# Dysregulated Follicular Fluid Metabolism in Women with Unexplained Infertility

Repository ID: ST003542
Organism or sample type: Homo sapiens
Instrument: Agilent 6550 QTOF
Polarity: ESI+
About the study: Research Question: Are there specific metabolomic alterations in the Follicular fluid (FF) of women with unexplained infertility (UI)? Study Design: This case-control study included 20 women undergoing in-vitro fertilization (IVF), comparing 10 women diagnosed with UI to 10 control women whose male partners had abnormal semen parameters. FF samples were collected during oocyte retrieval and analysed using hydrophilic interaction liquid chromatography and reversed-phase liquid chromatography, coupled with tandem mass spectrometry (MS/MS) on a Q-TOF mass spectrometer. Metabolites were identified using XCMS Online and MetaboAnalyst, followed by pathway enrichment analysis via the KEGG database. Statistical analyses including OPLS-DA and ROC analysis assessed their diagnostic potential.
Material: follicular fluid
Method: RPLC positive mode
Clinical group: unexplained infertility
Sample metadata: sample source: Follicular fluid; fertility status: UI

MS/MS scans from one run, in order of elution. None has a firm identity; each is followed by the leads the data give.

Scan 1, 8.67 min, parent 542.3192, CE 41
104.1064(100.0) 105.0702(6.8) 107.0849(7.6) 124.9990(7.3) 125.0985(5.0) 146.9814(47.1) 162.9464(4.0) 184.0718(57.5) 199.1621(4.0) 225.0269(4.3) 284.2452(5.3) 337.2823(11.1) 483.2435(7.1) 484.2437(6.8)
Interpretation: Assigned ions: 146.9814 C2H5NaO4P+, 107.0849 C8H11+, 104.1064 C5H14NO+. Likely the lipid LPC 18:2 (C26H50NO7P, [M+Na]+).

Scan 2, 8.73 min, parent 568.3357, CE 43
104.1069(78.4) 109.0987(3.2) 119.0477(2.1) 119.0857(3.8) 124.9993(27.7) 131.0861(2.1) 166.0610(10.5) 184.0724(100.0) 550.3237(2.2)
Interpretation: Main product ions: 184.0724 C5H15NO4P+, 104.1069 C5H14NO+. Ion C30H51NO7P+, likely [M+H]+ of C30H50NO7P; structure open. Likely class: Glycerophospholipids.

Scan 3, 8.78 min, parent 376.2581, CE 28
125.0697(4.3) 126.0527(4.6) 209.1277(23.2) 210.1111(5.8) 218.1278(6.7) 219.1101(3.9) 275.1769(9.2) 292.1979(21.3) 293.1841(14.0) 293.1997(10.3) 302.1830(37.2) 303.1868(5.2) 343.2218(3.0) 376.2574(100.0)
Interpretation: Assigned ions: 293.1841 C16H25N2O3+, 209.1277 C11H17N2O2+. Composition C21H34N3O3+; not identified further.

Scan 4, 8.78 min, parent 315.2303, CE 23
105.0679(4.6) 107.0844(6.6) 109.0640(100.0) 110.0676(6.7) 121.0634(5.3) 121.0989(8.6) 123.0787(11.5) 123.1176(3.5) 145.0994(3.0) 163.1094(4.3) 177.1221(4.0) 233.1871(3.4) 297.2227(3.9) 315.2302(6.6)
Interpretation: Tentatively progesterone, CC(=O)C1CCC2C3CCC4=CC(=O)CCC4(C)C3CCC12C or a related isomer (C21H30O2, [M+H]+). Likely class: Steroids and steroid derivatives. This scan alone may not settle the call.
Chance of each structure for C21H30O2 [M+H]+: progesterone, CC(=O)C1CCC2C3CCC4=CC(=O)CCC4(C)C3CCC12C (0.47) | CC(=O)C1CCC2C1CCC1(C)C2CCC2=CC(=O)CCC21C (0.14) | C=C1CCC(O)CC1=CC=C1CCCC2(C)C(C(C)=O)CCC12 (0.09) | CC(C)C12CCC3C(CCC4=CC(=O)CCC43C)C1CCC2=O (0.05) | CC(=O)C1CCC2C3CCC4=CCC(=O)CC4(C)C3CCC12C (0.03) | none of these (0.22)

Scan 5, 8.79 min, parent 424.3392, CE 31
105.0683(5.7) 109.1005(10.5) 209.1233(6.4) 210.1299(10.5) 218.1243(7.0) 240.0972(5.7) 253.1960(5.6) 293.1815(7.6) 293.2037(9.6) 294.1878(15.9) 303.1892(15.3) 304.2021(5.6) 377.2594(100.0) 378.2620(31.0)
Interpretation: Best ion formula, uncertain: C25H46NO4+. This scan alone may not settle the call. Much of the strong signal is not assigned to this ion.

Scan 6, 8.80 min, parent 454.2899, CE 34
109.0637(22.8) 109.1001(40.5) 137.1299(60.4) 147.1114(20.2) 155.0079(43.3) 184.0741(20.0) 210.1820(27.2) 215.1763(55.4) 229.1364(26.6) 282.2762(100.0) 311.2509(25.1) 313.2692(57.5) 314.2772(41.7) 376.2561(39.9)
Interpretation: Composition C21H45NO7P+; not identified further. This scan alone may not settle the call.

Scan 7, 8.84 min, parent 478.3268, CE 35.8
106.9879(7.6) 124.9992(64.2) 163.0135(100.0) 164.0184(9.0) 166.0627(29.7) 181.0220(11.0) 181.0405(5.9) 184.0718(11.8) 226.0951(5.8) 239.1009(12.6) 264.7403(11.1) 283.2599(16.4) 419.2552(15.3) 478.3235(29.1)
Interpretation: Composition C24H49NO6P+; not identified further. This ion alone may not settle the call.

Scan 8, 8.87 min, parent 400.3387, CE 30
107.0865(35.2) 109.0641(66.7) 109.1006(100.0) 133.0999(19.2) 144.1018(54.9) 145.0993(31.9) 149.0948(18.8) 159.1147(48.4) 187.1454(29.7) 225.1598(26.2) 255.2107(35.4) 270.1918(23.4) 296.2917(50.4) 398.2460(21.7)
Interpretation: Best ion formula, uncertain: C23H46NO4+. This scan alone may not settle the call.

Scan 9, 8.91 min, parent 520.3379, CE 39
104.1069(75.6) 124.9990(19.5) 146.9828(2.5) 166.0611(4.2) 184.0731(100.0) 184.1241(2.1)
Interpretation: Fragments: 184.0731 C5H15NO4P+, 124.9990 C2H6O4P+, 104.1069 C5H14NO+. Ion C26H51NO7P+, likely [M+H]+ of C26H50NO7P; structure open. Likely class: Glycerophospholipids.

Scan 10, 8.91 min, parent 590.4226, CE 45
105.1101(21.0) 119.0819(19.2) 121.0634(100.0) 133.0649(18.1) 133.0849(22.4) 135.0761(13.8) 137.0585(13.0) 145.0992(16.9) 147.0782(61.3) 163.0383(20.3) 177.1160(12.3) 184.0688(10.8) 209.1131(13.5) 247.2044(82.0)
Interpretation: Main product ions: 247.2044 C17H27O+, 163.0383 C9H7O3+, 133.0649 C9H9O+, 121.0634 C8H9O+. Best ion formula, uncertain: C31H60NO9+.
Chance of each structure for C31H56O9 [M+NH4]+: CCCCCCCCCc1ccc(OCCOCCOCCOCCOCCOCCOCCOCCO)cc1 (0.38) | none of these (0.62)

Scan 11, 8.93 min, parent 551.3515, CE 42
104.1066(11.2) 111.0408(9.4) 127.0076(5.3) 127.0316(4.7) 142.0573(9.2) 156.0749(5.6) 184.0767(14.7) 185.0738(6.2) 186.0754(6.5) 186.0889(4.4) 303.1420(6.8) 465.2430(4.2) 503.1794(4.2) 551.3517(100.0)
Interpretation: Small ions: 104.1066 C5H14NO+.

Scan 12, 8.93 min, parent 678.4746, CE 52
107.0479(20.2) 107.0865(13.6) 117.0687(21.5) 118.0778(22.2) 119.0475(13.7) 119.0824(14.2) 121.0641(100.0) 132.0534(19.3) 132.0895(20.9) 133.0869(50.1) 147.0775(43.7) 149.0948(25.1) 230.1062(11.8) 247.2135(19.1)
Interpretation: Small ions: 121.0641 C8H9O+, 117.0687 C9H9+.

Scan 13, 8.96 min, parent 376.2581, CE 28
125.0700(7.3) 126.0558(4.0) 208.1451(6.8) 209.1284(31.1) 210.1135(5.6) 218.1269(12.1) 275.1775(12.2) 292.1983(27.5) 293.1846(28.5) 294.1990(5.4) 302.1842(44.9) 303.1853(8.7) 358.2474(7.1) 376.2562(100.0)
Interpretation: Precursor loses H2O to 358.2474. Ion C21H34N3O3+, likely [M+H]+ of C21H33N3O3; structure open. This scan alone may not settle the call.
Chance of each structure for C21H33N3O3 [M+H]+: CC(C)(C)C(=O)Nc1cc(NC(=O)C(C)(C)C)cc(NC(=O)C(C)(C)C)c1 (0.31) | CC(C)CC(=O)Nc1cc(NC(=O)C(C)(C)C)cc(NC(=O)C(C)(C)C)c1 (0.03) | none of these (0.66)

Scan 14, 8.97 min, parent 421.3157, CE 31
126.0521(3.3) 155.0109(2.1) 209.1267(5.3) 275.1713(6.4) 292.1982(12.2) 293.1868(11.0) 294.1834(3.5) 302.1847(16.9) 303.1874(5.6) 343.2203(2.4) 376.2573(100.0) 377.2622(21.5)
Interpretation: Precursor loses C2H7N to 376.2573. Candidate ion formulas, none certain: C23H41N4O3+ (38% of fragment height).

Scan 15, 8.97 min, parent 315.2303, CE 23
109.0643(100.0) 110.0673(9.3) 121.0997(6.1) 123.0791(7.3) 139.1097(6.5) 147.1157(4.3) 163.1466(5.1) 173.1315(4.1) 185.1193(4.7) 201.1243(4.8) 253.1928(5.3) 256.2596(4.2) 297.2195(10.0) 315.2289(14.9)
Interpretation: Precursor loses H2O to 297.2195. Fragment formulas: 297.2195 C21H29O+, 123.0791 C8H11O+, 121.0997 C9H13+, 109.0643 C7H9O+. Tentatively progesterone, CC(=O)C1CCC2C3CCC4=CC(=O)CCC4(C)C3CCC12C (C21H30O2, [M+H]+). Likely class: Steroids and steroid derivatives.
Chance of each structure for C21H30O2 [M+H]+: progesterone, CC(=O)C1CCC2C3CCC4=CC(=O)CCC4(C)C3CCC12C (0.57) | C=C1CCC(O)CC1=CC=C1CCCC2(C)C(C(C)=O)CCC12 (0.08) | CC(=O)C1CCC2C1CCC1(C)C2CCC2=CC(=O)CCC21C (0.07) | CC(C)C12CCC3C(CCC4=CC(=O)CCC43C)C1CCC2=O (0.04) | none of these (0.24)

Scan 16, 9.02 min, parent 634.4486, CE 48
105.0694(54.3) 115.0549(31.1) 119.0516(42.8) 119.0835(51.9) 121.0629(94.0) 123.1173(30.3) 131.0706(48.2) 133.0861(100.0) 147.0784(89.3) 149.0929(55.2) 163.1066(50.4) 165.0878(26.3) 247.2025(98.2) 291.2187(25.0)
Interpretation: Best ion formula, uncertain: C33H64NO10+. This scan alone may not settle the call. Much of the strong signal is not assigned to this ion.

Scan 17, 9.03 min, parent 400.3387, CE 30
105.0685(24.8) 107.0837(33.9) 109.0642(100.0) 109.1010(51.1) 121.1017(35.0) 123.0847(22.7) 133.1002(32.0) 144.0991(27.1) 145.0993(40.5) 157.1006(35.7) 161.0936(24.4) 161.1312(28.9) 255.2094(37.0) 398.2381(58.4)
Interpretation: Best ion formula, uncertain: C23H46NO4+. This scan alone may not settle the call.

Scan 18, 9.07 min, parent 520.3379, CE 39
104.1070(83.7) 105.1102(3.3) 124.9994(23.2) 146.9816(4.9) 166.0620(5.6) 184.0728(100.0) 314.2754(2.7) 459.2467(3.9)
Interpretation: Fragment formulas: 184.0728 C5H15NO4P+, 124.9994 C2H6O4P+, 104.1070 C5H14NO+. Ion C26H51NO7P+, likely [M+H]+ of C26H50NO7P; structure open. Likely class: Glycerophospholipids.

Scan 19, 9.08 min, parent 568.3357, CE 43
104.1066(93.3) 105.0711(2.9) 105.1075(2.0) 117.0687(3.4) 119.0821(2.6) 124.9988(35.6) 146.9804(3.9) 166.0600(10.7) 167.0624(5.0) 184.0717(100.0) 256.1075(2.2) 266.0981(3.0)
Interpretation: Peaks explained: 184.0717 C5H15NO4P+, 124.9988 C2H6O4P+, 104.1066 C5H14NO+. Ion C30H51NO7P+, likely [M+H]+ of C30H50NO7P; structure open. Likely class: Glycerophospholipids.

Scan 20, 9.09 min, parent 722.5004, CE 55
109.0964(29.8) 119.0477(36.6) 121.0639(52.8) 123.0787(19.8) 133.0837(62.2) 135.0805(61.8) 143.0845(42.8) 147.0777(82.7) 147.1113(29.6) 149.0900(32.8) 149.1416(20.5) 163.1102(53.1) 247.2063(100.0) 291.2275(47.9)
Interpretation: Best ion formula, uncertain: C37H72NO12+. This scan alone may not settle the call.

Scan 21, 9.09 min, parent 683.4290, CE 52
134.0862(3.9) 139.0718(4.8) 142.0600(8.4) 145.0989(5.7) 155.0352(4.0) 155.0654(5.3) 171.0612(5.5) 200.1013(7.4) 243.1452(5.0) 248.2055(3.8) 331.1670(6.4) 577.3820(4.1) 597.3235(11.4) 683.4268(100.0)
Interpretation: Small ions: 142.0600 C5H8N3O2+.

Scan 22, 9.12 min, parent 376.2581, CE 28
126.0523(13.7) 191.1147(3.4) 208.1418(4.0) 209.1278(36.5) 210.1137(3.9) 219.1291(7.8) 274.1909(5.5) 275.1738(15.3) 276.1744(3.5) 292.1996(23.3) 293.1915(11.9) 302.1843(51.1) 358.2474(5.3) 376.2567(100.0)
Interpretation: Precursor loses H2O to 358.2474. Main product ions: 302.1843 C17H24N3O2+, 292.1996 C16H26N3O2+, 209.1278 C11H17N2O2+. Tentatively CC(C)(C)C(=O)Nc1cc(NC(=O)C(C)(C)C)cc(NC(=O)C(C)(C)C)c1 (C21H33N3O3, [M+H]+). Likely class: Benzene and substituted derivatives.
Chance of each structure for C21H33N3O3 [M+H]+: CC(C)(C)C(=O)Nc1cc(NC(=O)C(C)(C)C)cc(NC(=O)C(C)(C)C)c1 (0.50) | none of these (0.50)

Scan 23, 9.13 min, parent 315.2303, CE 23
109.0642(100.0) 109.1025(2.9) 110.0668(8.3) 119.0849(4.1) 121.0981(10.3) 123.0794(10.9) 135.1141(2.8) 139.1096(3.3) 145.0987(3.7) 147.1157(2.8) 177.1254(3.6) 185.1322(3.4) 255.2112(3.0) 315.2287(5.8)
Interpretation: Tentatively progesterone, CC(=O)C1CCC2C3CCC4=CC(=O)CCC4(C)C3CCC12C or a related isomer (C21H30O2, [M+H]+). Likely class: Steroids and steroid derivatives. This scan alone may not settle the call.
Chance of each structure for C21H30O2 [M+H]+: progesterone, CC(=O)C1CCC2C3CCC4=CC(=O)CCC4(C)C3CCC12C (0.47) | CC(=O)C1CCC2C1CCC1(C)C2CCC2=CC(=O)CCC21C (0.14) | C=C1CCC(O)CC1=CC=C1CCCC2(C)C(C(C)=O)CCC12 (0.09) | CC(C)C12CCC3C(CCC4=CC(=O)CCC43C)C1CCC2=O (0.05) | CC(=O)C1CCC2C3CCC4=CCC(=O)CC4(C)C3CCC12C (0.03) | none of these (0.22)

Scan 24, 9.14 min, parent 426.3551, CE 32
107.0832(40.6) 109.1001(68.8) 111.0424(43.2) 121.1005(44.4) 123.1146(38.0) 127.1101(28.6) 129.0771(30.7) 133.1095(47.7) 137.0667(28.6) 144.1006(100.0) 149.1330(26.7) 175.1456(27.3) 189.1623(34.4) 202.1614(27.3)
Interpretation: Best ion formula, uncertain: C25H48NO4+. This scan alone may not settle the call.

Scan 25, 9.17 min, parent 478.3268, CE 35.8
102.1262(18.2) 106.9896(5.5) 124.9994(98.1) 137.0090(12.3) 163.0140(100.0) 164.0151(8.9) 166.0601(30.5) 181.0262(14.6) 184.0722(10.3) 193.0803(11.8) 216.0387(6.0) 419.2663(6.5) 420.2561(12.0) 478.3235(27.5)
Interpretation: A weak lead: LPC O-16:2, C24H48NO6P, [M+H]+. This scan alone may not settle the call.

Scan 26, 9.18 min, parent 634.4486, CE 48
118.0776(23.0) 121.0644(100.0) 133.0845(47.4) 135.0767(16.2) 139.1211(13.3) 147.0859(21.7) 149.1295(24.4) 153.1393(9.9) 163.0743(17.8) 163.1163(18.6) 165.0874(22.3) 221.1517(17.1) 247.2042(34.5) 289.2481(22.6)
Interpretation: Fragments: 247.2042 C17H27O+, 133.0845 C6H13O3+, 121.0644 C8H9O+. Tentatively Nonoxynol-9, CCCCCCCCCc1ccc(OCCOCCOCCOCCOCCOCCOCCOCCOCCO)cc1 or a related isomer (C33H60O10, [M+NH4]+).
Chance of each structure for C33H60O10 [M+NH4]+: Nonoxynol-9, CCCCCCCCCc1ccc(OCCOCCOCCOCCOCCOCCOCCOCCOCCO)cc1 (0.39) | none of these (0.61)

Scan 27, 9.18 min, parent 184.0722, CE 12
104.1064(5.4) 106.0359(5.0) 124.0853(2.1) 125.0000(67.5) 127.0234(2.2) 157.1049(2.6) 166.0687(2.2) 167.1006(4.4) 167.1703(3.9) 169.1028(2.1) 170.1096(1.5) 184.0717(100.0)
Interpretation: Precursor loses C3H9N to 125.0000. Composition C5H15NO4P+; not identified further. This scan alone may not settle the call.

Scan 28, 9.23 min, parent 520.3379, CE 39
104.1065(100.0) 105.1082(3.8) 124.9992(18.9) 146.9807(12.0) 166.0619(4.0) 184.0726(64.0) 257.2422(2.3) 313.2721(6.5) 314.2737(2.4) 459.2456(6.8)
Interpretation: Fragment formulas: 313.2721 C19H37O3+, 184.0726 C5H15NO4P+, 166.0619 C5H13NO3P+, 124.9992 C2H6O4P+, 104.1065 C5H14NO+. Ion C26H51NO7P+, likely [M+H]+ of C26H50NO7P; structure open. Likely class: Glycerophospholipids.

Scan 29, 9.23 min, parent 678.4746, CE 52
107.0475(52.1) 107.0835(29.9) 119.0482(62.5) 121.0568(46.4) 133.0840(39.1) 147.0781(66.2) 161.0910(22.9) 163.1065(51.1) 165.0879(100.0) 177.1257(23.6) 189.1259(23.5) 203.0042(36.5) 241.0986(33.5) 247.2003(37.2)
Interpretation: Small ions: 163.1065 C6H15N2O3+, 161.0910 C6H13N2O3+.
